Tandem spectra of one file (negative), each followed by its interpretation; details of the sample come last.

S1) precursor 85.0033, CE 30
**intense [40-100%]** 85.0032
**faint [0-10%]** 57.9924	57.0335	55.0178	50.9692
C2HN2O2-; most likely C2H2N2O2 as [M-H]-. No structure assigned.

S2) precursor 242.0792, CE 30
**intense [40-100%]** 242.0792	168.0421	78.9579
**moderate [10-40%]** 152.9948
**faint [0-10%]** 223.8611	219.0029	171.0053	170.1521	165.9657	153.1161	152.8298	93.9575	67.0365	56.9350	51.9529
Ion formula C7H17NO6P-; adduct and structure open.

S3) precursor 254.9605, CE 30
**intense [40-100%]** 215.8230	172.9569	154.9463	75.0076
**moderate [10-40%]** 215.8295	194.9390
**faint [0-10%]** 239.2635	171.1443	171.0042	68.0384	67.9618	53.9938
Reads as inorganic or metal-containing ion. (p = 0.65).

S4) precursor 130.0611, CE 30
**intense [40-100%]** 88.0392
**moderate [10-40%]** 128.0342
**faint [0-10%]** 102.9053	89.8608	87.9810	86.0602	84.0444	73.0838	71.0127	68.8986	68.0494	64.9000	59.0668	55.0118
Tentative composition C4H8N3O2-. This spectrum alone may not be enough to confirm it.

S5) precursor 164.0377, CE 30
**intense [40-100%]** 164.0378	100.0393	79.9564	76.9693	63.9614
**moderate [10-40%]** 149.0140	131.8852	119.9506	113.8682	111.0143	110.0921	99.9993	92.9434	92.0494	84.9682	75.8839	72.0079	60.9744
Ion formula C5H10NO3S-; adduct and structure open.

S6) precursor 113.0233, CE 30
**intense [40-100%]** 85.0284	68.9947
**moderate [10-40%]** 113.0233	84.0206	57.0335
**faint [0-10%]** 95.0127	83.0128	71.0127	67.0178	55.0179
C5H5O3-; most likely C5H6O3 as [M-H]-. No structure assigned.

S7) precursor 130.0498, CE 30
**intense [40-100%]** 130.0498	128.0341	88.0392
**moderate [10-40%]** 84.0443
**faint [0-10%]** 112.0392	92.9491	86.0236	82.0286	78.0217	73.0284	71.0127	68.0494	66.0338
Ion formula C5H8NO3-; adduct and structure open.

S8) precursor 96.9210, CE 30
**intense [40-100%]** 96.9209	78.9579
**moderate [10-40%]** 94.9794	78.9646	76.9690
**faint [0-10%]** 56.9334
Reads as inorganic or metal-containing ion. (p = 0.65).

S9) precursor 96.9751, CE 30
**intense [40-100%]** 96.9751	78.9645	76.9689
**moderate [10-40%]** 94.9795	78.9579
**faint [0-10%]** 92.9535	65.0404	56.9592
Reads as inorganic or metal-containing ion. (p = 0.80).
